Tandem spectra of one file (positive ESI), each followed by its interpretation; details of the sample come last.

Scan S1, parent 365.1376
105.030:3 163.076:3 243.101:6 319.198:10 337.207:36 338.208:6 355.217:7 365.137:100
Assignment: Ion formula C20H22NaO5+; adduct and structure open. This scan alone may not settle the call. RT = 8.1 min

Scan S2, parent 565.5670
281.296:20[C18H37N2+] 282.279:100[C18H36NO+] 283.282:23 299.306:41[C18H39N2O+] 300.291:7[C18H38NO2+] 309.328:15[C20H41N2+] 310.310:95[C20H40NO+] 311.316:33 312.323:7 327.342:34[C20H43N2O+] 337.106:12 365.139:6 565.569:12[precursor]
Assignment: [M+H]+ of C36H72N2O2; probably N-[2-(hexadecanoylamino)ethyl]octadecanamide, CCCCCCCCCCCCCCCCCC(=O)NCCNC(=O)CCCCCCCCCCCCCCC or a near isomer. Likely class: Fatty Acyls. (p = 0.73). RT = 9.3 min.
Ranked candidates for C36H72N2O2 [M+H]+: N-[2-(hexadecanoylamino)ethyl]octadecanamide, CCCCCCCCCCCCCCCCCC(=O)NCCNC(=O)CCCCCCCCCCCCCCC: 0.73; none of these: 0.27

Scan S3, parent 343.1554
105.034:100[C7H5O+] 106.037:14 163.076:85[C10H11O2+] 164.080:6 197.013:5 341.267:4
Assignment: [M+H]+ of C20H22O5; best candidate, uncertain: Di(propylene glycol) dibenzoate, CC(COCC(C)OC(=O)c1ccccc1)OC(=O)c1ccccc1. Likely class: Benzene and substituted derivatives. (p = 0.60). RT = 8.0 min.
Ranked candidates for C20H22O5 [M+H]+: Di(propylene glycol) dibenzoate, CC(COCC(C)OC(=O)c1ccccc1)OC(=O)c1ccccc1: 0.60; 2-(2-benzoyloxypropoxy)propyl benzoate, CC(COC(=O)c1ccccc1)OCC(C)OC(=O)c1ccccc1: 0.11; 3-(3-benzoyloxypropoxy)propyl benzoate, O=C(OCCCOCCCOC(=O)c1ccccc1)c1ccccc1: 0.10; 2-(1-benzoyloxypropan-2-yloxy)propyl benzoate, CC(COC(=O)c1ccccc1)OC(C)COC(=O)c1ccccc1: 0.09; none of these: 0.10

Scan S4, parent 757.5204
99.083:1[C6H11O+] 101.098:1[C6H13O+] 117.089:2 157.105:5 175.134:2[C9H19O3+] 184.075:8 186.124:1 233.169:1 313.197:2 337.102:2 338.110:1 389.251:3 445.237:2 447.290:3 448.293:1 505.336:4 506.337:2 563.375:5 619.408:1 621.417:2 622.423:1 679.458:2 737.497:3 757.521:100[precursor]
Assignment: Tentative composition C42H75N2NaO6P+. This ion alone may not settle the call. (p = 0.78). RT = 9.4 min

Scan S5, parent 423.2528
133.088:6[C6H13O3+] 134.983:14[C3H4O4P+] 152.994:41[C3H6O5P+] 162.979:36[C4H4O5P+] 163.979:5 180.991:100[C4H6O6P+] 181.992:5 199.001:17 421.206:5
Assignment: [M+H]+ of C20H39O7P; best candidate, uncertain: dibutyl 2-dibutoxyphosphorylbutanedioate, CCCCOC(=O)CC(C(=O)OCCCC)P(=O)(OCCCC)OCCCC. This scan alone may not settle the call. (p = 0.58). RT = 10.7 min.
Ranked candidates for C20H39O7P [M+H]+: dibutyl 2-dibutoxyphosphorylbutanedioate, CCCCOC(=O)CC(C(=O)OCCCC)P(=O)(OCCCC)OCCCC: 0.58; none of these: 0.42

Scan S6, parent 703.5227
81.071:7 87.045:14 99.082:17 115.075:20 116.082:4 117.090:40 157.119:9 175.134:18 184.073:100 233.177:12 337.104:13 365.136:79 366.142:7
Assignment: Small ions: 87.045 C4H7O2+, 81.071 C6H9+. No confident formula. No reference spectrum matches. RT = 9.4 min

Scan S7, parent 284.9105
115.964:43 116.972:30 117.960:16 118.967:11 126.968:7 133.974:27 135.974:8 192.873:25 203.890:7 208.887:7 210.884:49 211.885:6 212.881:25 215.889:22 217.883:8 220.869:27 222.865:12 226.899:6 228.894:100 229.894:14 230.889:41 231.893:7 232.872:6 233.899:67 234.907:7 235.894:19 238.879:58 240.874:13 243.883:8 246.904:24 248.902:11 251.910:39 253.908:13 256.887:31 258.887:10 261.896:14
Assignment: Reads as inorganic or metal-containing ion. (p = 0.80). RT = 10.5 min

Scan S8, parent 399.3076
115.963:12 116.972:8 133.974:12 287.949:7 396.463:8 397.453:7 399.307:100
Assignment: Tentative composition C28H40Na+. This ion alone may not settle the call. RT = 9.9 min

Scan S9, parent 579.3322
152.995:9[C3H6O5P+] 162.979:12[C4H4O5P+] 180.990:47[C4H6O6P+] 198.999:11[C4H8O7P+] 216.991:7[C7H6O6P+] 219.004:7[C7H8O6P+] 235.000:40[C7H8O7P+] 237.053:9[C8H14O6P+] 244.985:20[C8H6O7P+] 262.996:100 263.999:11 281.005:4[C8H10O9P+] 291.064:5 293.120:4[C19H17O3+] 319.060:12 337.071:5[C12H18O9P+] 375.121:4 449.198:7[C20H34O9P+]
Assignment: Ion C28H52O10P+, likely [M+H]+ of C28H51O10P; structure open. This scan alone may not settle the call. (p = 0.79). RT = 8.3 min.
Ranked candidates for C28H51O10P [M+H]+: CCCCOC(=O)CC(C(=O)OCCCC)P(=O)(OCCCC)C(CC(=O)OCCCC)C(=O)OCCCC (in silico): 0.13; none of these: 0.87

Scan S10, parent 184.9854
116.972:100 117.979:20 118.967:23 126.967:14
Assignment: Reads as inorganic or metal-containing ion. (p = 0.80). RT = 10.9 min

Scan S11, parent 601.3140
177.029:4[C4H11NaO4P+] 179.068:11[C8H12NaO3+] 180.070:2 197.080:3 215.044:2[C7H13NaO4P+] 259.034:23 260.038:2 313.047:2 315.099:39 316.103:6 337.106:3 365.141:3 407.057:2 425.171:2[C19H31NaO7P+] 443.181:7[C19H33NaO8P+] 471.177:13[C20H33NaO9P+] 489.194:2 499.244:16 500.247:3 501.259:5 502.265:2 527.240:18[C24H41NaO9P+ (C4H10O lost)] 528.246:4 545.253:15[C24H43NaO10P+ (C4H8 lost)] 546.259:5 601.313:100[precursor]
Assignment: Ion C28H51NaO10P+, likely [M+Na]+ of C28H51O10P; structure open. This scan alone may not settle the call. (p = 0.79). RT = 8.2 min

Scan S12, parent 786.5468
81.032:2 87.046:3 99.081:3[C6H11O+] 108.086:3 115.077:2[C6H11O2+] 117.092:9[C6H13O2+] 137.109:2 157.103:3[C12H13+] 157.121:4 159.139:2[C9H19O2+] 166.129:2 175.133:7[C9H19O3+] 184.074:8 186.124:3 206.140:1[C9H20NO4+] 215.145:4[C15H19O+] 233.174:3[C12H25O4+] 234.178:2 244.166:2[C14H23NNaO+] 313.190:2[C15H31NaO3P+] 331.206:1 337.105:4 338.104:2 371.247:1 389.250:4 447.292:5 448.293:2 505.339:5 563.378:3 564.382:1 621.420:4 622.424:2 679.459:3 737.505:3 738.497:2 786.542:100[precursor]
Assignment: Tentative composition C44H78NNaO7P+. This ion alone may not settle the call. (p = 0.80). RT = 9.6 min

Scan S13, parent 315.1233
105.034:41[C7H5O+] 149.060:100[C9H9O2+] 150.063:11
Assignment: [M+H]+ of C18H18O5; probably Diethylene glycol dibenzoate, O=C(OCCOCCOC(=O)c1ccccc1)c1ccccc1 or a near isomer. (p = 0.89). RT = 9.1 min.
Ranked candidates for C18H18O5 [M+H]+: Diethylene glycol dibenzoate, O=C(OCCOCCOC(=O)c1ccccc1)c1ccccc1: 0.42; none of these: 0.58

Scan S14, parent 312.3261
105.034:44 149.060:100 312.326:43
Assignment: Ion formula C20H42NO+; adduct and structure open. This scan alone may not settle the call. Much of the strong signal is not assigned to this ion. RT = 8.9 min

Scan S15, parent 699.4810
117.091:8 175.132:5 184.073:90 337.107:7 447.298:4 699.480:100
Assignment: A weak lead: PC 30:4, C38H68NO8P, [M+H]+. The selected precursor is its M+1 isotope peak. (p = 0.56). RT = 9.0 min

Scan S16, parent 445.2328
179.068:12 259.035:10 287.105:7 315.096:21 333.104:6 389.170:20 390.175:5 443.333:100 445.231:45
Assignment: Tentative composition C20H39NaO7P+. RT = 10.8 min

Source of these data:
Organism: Homo sapiens
Acquired on: maXis
Preparation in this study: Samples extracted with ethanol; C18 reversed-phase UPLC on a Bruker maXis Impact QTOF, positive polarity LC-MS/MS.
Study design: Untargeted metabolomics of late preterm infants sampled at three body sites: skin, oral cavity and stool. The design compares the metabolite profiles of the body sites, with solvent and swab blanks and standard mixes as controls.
Clinical group: healthy late preterm infant
Material: feces
Method: C18 RP-UPLC maXis Impact positive mode
Accession: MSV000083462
